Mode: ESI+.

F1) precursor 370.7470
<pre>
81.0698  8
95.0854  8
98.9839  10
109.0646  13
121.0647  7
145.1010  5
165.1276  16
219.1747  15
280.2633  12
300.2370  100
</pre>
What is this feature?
Small ions: 165.1276 C11H17O+, 121.0647 C8H9O+, 109.0646 C7H9O+, 95.0854 C7H11+, 81.0698 C6H9+. Observed at 17.1 min.

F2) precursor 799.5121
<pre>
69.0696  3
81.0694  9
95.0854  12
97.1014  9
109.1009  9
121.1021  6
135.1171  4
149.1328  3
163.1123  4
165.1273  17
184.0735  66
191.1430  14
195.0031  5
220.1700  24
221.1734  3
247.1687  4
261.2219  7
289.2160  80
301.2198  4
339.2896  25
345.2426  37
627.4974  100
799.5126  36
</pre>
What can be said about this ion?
Small ions: 165.1273 C11H17O+, 109.1009 C8H13+, 97.1014 C7H13+, 95.0854 C7H11+, 81.0694 C6H9+. Observed at 17.1 min.

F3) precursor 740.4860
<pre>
81.0697  7 = C6H9+
83.0854  5 = C6H11+
95.0852  9 = C7H11+
97.1013  5 = C7H13+
99.0803  5 = C6H11O+
107.0854  3
109.1009  5 = C8H13+
121.1013  8
123.1169  4
135.1167  7 = C10H15+
139.1120  3
163.1122  3
165.1273  12 = C11H17O+
191.1430  11 = C13H19O+
219.2105  3
229.1591  3
237.2216  6 = C16H29O+
247.1697  5 = C16H23O2+
261.2214  9 = C18H29O+
280.2636  13 = C18H34NO+
289.2162  100 = C19H29O2+
311.2585  13 = C19H35O3+
327.2323  9 = C22H31O2+
332.2589  6 = C21H34NO2+
345.2424  48 = C22H33O3+
363.2531  5 = C22H35O4+
599.4661  49 = C38H63O5+
740.4846  72 = C40H71NO9P+ (precursor)
</pre>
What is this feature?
Ion formula probably C40H71NO9P+. Observed at 17.1 min.

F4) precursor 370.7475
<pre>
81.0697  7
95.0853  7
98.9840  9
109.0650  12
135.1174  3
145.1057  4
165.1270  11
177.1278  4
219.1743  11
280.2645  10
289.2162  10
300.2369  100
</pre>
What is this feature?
Small ions: 109.0650 C7H9O+, 95.0853 C7H11+, 81.0697 C6H9+. Observed at 17.1 min.

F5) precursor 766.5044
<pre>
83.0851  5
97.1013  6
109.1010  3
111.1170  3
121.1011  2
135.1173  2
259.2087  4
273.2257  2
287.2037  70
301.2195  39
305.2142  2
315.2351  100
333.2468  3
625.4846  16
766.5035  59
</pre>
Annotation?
Losses from the precursor: C2H8NO4P to 625.4846. Small ions: 97.1013 C7H13+. Observed at 17.1 min.

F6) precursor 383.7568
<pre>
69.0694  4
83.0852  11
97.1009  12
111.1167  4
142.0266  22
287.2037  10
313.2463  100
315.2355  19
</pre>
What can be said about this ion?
Small ions: 97.1009 C7H13+, 83.0852 C6H11+. Observed at 17.1 min.

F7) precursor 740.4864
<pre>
81.0696  7 = C6H9+
83.0853  5 = C6H11+
93.0698  4
95.0853  9 = C7H11+
97.1011  5 = C7H13+
99.0803  5 = C6H11O+
107.0854  3
109.1009  4 = C8H13+
121.1010  9
123.1167  3
135.1165  7 = C10H15+
149.1322  3
161.1329  3
165.1274  12 = C11H17O+
191.1430  11 = C13H19O+
219.2111  4
237.2209  6 = C16H29O+
247.1691  5 = C16H23O2+
261.2209  10 = C18H29O+
280.2632  12 = C18H34NO+
289.2162  100 = C19H29O2+
311.2578  12 = C19H35O3+
327.2317  9 = C22H31O2+
332.2590  5 = C21H34NO2+
345.2424  45 = C22H33O3+
363.2533  4 = C22H35O4+
599.4660  49
740.4838  69 = C40H71NO9P+ (precursor)
</pre>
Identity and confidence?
Ion formula probably C40H71NO9P+. Observed at 17.1 min.

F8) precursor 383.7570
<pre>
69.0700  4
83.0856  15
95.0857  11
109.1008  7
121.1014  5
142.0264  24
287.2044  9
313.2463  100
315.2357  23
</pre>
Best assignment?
Small ions: 109.1008 C8H13+, 95.0857 C7H11+, 83.0856 C6H11+. Observed at 17.1 min.

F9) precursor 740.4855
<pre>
81.0699  8 = C6H9+
83.0853  6 = C6H11+
93.0701  4
95.0855  9 = C7H11+
97.1012  6 = C7H13+
99.0801  5 = C6H11O+
107.0856  3
109.1010  5 = C8H13+
121.1013  10
123.1169  4
135.1167  7 = C10H15+
163.1117  3
165.1273  12 = C11H17O+
191.1429  11 = C13H19O+
219.2108  4
229.1588  3
237.2213  6 = C16H29O+
247.1693  5 = C16H23O2+
261.2213  10 = C18H29O+
280.2635  12 = C18H34NO+
289.2161  100 = C19H29O2+
311.2585  13 = C19H35O3+
327.2318  9 = C22H31O2+
332.2592  5 = C21H34NO2+
345.2422  48 = C22H33O3+
363.2527  5 = C22H35O4+
599.4653  50
740.4837  69 = C40H71NO9P+ (precursor)
</pre>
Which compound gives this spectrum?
Ion formula probably C40H71NO9P+. Observed at 17.1 min.

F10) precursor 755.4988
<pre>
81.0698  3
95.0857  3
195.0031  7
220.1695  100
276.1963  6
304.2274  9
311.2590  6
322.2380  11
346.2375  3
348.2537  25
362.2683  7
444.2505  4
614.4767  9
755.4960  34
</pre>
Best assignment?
Formula candidates: C47H67N2O6+ 0.14. Observed at 17.2 min.

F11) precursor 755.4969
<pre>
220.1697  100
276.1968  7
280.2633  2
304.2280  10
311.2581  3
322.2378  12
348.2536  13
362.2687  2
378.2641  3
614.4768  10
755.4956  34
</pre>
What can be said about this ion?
Formula candidates: C40H72N2O9P+ 0.22. Observed at 17.2 min.

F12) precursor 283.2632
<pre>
69.0697  43 = C5H9+
83.0853  100 = C6H11+
88.0753  96
95.0857  80 = C7H11+
97.1012  73 = C7H13+
107.0854  50 = C8H11+
121.1012  59
125.0961  34 = C8H13O+
135.1169  50 = C10H15+
149.1321  45 = C11H17+
163.1485  37
177.1655  30
247.2420  100 = C18H31+ (2 H2O lost)
</pre>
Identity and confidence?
Ion C18H35O2+, likely [M+H]+ of C18H34O2; structure open. Confidence 0.84. Observed at 17.2 min.

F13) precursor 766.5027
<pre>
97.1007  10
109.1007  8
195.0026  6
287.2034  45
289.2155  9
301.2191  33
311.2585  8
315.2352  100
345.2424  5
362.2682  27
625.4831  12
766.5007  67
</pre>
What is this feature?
Losses from the precursor: C2H8NO4P to 625.4831. Small ions: 109.1007 C8H13+, 97.1007 C7H13+. Observed at 17.3 min.

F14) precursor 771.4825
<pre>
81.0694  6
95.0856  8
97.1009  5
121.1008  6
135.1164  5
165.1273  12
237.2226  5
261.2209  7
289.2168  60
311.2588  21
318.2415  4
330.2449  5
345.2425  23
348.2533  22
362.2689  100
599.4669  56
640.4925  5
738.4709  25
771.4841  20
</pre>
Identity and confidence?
Small ions: 165.1273 C11H17O+, 135.1164 C10H15+, 95.0856 C7H11+, 81.0694 C6H9+. Observed at 17.3 min.

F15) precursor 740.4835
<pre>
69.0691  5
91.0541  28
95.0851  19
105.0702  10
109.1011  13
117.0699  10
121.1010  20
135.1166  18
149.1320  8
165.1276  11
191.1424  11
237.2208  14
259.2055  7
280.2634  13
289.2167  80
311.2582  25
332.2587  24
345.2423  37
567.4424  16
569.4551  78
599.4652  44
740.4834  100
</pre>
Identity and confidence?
Losses from the precursor: C2H8NO4P to 599.4652. Small ions: 165.1276 C11H17O+, 149.1320 C11H17+, 135.1166 C10H15+, 117.0699 C9H9+, 109.1011 C8H13+, 105.0702 C8H9+, 95.0851 C7H11+, 91.0541 C7H7+. Commonly read as 91.0541 (benzyl or tropylium), though other structures fit. Formula candidates: C40H71NO9P+ 0.15. Observed at 17.3 min.

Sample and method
Source: Vibrio
Instrument: impact II
Strain: Of5-H9
Extract: Lyophilized
Medium: agar
Data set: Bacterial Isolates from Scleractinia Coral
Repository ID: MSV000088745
